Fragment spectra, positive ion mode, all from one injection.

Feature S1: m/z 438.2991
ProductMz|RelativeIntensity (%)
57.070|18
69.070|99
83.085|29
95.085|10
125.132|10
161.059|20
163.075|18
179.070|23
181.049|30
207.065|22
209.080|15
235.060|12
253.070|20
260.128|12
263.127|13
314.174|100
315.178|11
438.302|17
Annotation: Ion C28H40NO3+, likely [M+H]+ of C28H39NO3; structure open. A better scan would help confirm this. Retention time: 524 s.
Assigned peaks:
- m/z 57.070 C4H9+
- m/z 69.070 C5H9+
- m/z 83.085 C6H11+
- m/z 95.085 C7H11+
- m/z 125.132 C9H17+
- m/z 161.059 C10H9O2+
- m/z 163.075 C10H11O2+
- m/z 179.070 C10H11O3+
- m/z 260.128 C15H18NO3+
- m/z 314.174 C19H24NO3+
- m/z 438.302 C28H40NO3+ (precursor)

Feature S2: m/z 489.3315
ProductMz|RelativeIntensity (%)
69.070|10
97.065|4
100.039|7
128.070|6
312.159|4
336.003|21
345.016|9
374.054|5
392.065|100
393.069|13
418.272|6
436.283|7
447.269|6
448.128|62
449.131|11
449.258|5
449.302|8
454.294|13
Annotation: The ion is C28H45N2O5+. This ion alone may not settle the call. Much of the strong signal is not assigned to this ion. Retention time: 473 s.

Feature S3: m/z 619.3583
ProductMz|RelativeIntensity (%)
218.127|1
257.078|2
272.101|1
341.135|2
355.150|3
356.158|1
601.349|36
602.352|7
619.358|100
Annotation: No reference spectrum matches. Ranked ion formulas (unconfirmed): C36H52NaO7+ 0.62. The first would be C36H52O7 as [M+Na]+. Assuming C36H52NaO7+: main product ions: 601.349 C36H50NaO6+, 355.150 C19H24NaO5+, 341.135 C18H22NaO5+, 257.078 C13H14NaO4+. Neutral losses: H2O to 601.349. Retention time: 469 s.

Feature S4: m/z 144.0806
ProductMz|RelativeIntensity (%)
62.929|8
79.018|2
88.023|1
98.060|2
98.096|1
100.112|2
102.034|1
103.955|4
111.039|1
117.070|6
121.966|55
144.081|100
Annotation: Likely inorganic or metal-containing ion. Retention time: 470 s.

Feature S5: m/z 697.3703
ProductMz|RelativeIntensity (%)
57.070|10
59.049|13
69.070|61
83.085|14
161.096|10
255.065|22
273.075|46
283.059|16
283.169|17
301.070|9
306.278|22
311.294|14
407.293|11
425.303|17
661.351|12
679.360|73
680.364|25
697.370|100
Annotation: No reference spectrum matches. Ranked ion formulas (unconfirmed): C43H53O8+ 0.69; C42H50N4NaO4+ 0.10. The first would be C43H52O8 as [M+H]+. Assuming C43H53O8+: peaks explained: 679.360 C43H51O7+, 661.351 C43H49O6+, 425.303 C28H41O3+, 407.293 C28H39O2+, 311.294 C20H39O2+, 301.070 C16H13O6+, 283.169 C19H23O2+, 283.059 C16H11O5+, 273.075 C15H13O5+, 255.065 C15H11O4+, 161.096 C11H13O+, 83.085 C6H11+, 69.070 C5H9+, 59.049 C3H7O+, 57.070 C4H9+. Neutral losses: H2O to 679.360, 2 H2O to 661.351. Retention time: 539 s.

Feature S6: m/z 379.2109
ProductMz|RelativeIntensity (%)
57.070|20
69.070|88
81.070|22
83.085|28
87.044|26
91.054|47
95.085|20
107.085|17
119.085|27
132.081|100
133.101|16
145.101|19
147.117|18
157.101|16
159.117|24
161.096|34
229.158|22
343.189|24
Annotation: Ion C21H31O6+, likely [M+H]+ of C21H30O6; structure open. Retention time: 520 s.
Assigned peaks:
- m/z 57.070 C4H9+
- m/z 69.070 C5H9+
- m/z 81.070 C6H9+
- m/z 83.085 C6H11+
- m/z 87.044 C4H7O2+
- m/z 91.054 C7H7+
- m/z 95.085 C7H11+
- m/z 107.085 C8H11+
- m/z 119.085 C9H11+
- m/z 133.101 C10H13+
- m/z 145.101 C11H13+
- m/z 147.117 C11H15+
- m/z 157.101 C12H13+
- m/z 159.117 C12H15+
- m/z 161.096 C11H13O+
- m/z 229.158 C16H21O+
- m/z 343.189 C21H27O4+ (2 H2O lost)

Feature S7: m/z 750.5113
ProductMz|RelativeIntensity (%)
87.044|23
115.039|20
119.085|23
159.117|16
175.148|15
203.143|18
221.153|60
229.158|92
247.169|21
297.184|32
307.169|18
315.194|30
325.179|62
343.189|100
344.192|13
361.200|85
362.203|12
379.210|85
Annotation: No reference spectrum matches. Ranked ion formulas (unconfirmed): C42H72NO10+ 0.20. Low-mass fragments fit 159.117 C12H15+, 119.085 C9H11+, 115.039 C5H7O3+, 87.044 C4H7O2+. Retention time: 521 s.

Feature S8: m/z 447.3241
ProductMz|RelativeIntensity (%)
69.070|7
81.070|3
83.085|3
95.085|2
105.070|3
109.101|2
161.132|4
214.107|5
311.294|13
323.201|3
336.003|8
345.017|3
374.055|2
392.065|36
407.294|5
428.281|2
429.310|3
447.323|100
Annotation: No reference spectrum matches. Formula: undetermined. Low-mass fragments fit 161.132 C12H17+, 109.101 C8H13+, 105.070 C8H9+, 95.085 C7H11+, 83.085 C6H11+, 81.070 C6H9+, 69.070 C5H9+. Retention time: 535 s.

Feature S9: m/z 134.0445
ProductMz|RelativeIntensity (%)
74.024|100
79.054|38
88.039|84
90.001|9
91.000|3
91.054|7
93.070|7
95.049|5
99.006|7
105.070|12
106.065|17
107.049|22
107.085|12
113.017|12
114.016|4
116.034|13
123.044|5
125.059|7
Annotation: [M+H]+ of C4H7NO4; best candidate, uncertain: Aspartic acid, NC(CC(=O)O)C(=O)O. Class: Carboxylic acids and derivatives. Retention time: 498 s.
Structure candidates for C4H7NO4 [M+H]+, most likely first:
- Aspartic acid, NC(CC(=O)O)C(=O)O 56%
- 2-acetyloxy-2-aminoacetic acid, CC(=O)OC(N)C(=O)O 3%
- something else 41%
Assigned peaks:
- m/z 74.024 C2H4NO2+ (C2H4O2 lost)
- m/z 88.039 C3H6NO2+ (CH2O2 lost)
- m/z 116.034 C4H6NO3+ (H2O lost)

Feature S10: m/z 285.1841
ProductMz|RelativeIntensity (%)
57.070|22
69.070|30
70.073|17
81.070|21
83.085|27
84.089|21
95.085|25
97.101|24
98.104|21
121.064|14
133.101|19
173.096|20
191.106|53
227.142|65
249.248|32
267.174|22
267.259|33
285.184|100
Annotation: Ion C19H25O2+, likely [M+H]+ of C19H24O2; structure open. Retention time: 480 s.
Assigned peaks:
- m/z 57.070 C4H9+
- m/z 69.070 C5H9+
- m/z 81.070 C6H9+
- m/z 83.085 C6H11+
- m/z 95.085 C7H11+
- m/z 97.101 C7H13+
- m/z 121.064 C8H9O+
- m/z 133.101 C10H13+
- m/z 173.096 C12H13O+
- m/z 191.106 C12H15O2+ (C7H10 lost)
- m/z 227.142 C16H19O+ (C3H6O lost)
- m/z 267.174 C19H23O+ (H2O lost)
- m/z 285.184 C19H25O2+ (precursor)

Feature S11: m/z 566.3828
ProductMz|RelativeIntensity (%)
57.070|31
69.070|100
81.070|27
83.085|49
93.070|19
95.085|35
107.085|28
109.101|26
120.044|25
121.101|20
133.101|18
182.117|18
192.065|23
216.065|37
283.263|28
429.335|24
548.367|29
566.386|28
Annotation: Ion C35H52NO5+, likely [M+H]+ of C35H51NO5; structure open. Retention time: 529 s.
Assigned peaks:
- m/z 57.070 C4H9+
- m/z 69.070 C5H9+
- m/z 81.070 C6H9+
- m/z 83.085 C6H11+
- m/z 93.070 C7H9+
- m/z 95.085 C7H11+
- m/z 107.085 C8H11+
- m/z 109.101 C8H13+
- m/z 120.044 C7H6NO+
- m/z 121.101 C9H13+
- m/z 133.101 C10H13+
- m/z 182.117 C10H16NO2+
- m/z 192.065 C10H10NO3+
- m/z 216.065 C12H10NO3+
- m/z 283.263 C18H35O2+
- m/z 429.335 C28H45O3+
- m/z 566.386 C35H52NO5+ (precursor)

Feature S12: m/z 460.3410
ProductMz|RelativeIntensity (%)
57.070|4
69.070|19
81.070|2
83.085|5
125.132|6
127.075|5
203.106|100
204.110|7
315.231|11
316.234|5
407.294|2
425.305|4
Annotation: Ion formula probably C28H46NO4+. Retention time: 457 s.
Assigned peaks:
- m/z 69.070 C5H9+
- m/z 83.085 C6H11+
- m/z 125.132 C9H17+
- m/z 127.075 C7H11O2+
- m/z 203.106 C13H15O2+
- m/z 315.231 C21H31O2+

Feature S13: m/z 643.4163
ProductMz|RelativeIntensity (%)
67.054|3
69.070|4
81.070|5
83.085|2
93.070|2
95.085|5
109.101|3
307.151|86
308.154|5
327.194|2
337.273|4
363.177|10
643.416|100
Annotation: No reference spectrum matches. Ranked ion formulas (unconfirmed): C36H60NaO8+ 0.64. The first would be C36H60O8 as [M+Na]+. Assuming C36H60NaO8+: fragments: 363.177 C18H28NaO6+, 337.273 C21H37O3+, 307.151 C15H24NaO5+, 95.085 C7H11+, 81.070 C6H9+, 69.070 C5H9+. Retention time: 521 s.

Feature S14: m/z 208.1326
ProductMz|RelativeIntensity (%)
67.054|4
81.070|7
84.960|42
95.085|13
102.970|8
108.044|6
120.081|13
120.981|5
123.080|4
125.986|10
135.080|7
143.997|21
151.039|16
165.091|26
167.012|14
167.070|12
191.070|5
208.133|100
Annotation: The ion is C12H18NO2+. A better scan would help confirm this. Retention time: 462 s.

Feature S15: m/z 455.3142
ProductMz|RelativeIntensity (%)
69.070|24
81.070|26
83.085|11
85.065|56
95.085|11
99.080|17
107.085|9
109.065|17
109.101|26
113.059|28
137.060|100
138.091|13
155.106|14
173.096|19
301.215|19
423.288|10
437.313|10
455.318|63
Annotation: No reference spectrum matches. Ranked ion formulas (unconfirmed): C29H43O4+ 0.90. Assuming C29H43O4+: main product ions: 423.288 C28H39O3+, 301.215 C20H29O2+, 173.096 C12H13O+, 155.106 C9H15O2+, 137.060 C8H9O2+, 113.059 C6H9O2+, 109.101 C8H13+, 109.065 C7H9O+, 107.085 C8H11+, 99.080 C6H11O+, 95.085 C7H11+, 85.065 C5H9O+, 83.085 C6H11+, 81.070 C6H9+, 69.070 C5H9+. Neutral losses: CH4O to 423.288. Retention time: 444 s.

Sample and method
Species: Alternaria
Instrument: Q Exactive
Time: 3 weeks
Method: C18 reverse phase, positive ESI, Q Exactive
Extract: ethyl acetate
Material: fungal culture extract
Study: Chemical and Genetic Fungal Diversity
